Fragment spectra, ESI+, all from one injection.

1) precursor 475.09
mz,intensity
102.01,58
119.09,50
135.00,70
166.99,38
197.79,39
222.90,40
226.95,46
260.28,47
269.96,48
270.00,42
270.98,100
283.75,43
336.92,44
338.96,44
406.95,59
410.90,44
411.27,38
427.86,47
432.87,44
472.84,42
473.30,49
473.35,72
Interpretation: Likely inorganic or metal-containing ion. (p = 0.65). RT = 557 s

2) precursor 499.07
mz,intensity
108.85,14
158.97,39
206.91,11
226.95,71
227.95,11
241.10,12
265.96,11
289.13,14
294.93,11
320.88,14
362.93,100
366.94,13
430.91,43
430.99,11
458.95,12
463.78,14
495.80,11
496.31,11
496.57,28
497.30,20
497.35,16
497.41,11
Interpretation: Likely inorganic or metal-containing ion. (p = 0.65). RT = 576 s

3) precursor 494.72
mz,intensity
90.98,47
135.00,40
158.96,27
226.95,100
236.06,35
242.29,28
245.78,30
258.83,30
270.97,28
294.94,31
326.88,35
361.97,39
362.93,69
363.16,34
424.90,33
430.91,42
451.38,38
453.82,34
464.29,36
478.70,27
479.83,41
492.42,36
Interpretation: Likely inorganic or metal-containing ion. (p = 0.65). RT = 557 s

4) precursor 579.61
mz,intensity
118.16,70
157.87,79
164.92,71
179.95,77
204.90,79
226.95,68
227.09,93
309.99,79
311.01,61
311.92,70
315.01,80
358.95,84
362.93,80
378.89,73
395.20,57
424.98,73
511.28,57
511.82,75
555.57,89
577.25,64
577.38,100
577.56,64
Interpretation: Likely inorganic or metal-containing ion. (p = 0.65). RT = 574 s

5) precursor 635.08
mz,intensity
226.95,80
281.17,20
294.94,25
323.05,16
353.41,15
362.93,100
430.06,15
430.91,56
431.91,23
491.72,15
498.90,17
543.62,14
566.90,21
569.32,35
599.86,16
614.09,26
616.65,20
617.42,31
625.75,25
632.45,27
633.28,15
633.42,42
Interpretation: Likely inorganic or metal-containing ion. (p = 0.65). RT = 569 s

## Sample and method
Study organism: Homo sapiens
Mass spectrometer: maXis
Study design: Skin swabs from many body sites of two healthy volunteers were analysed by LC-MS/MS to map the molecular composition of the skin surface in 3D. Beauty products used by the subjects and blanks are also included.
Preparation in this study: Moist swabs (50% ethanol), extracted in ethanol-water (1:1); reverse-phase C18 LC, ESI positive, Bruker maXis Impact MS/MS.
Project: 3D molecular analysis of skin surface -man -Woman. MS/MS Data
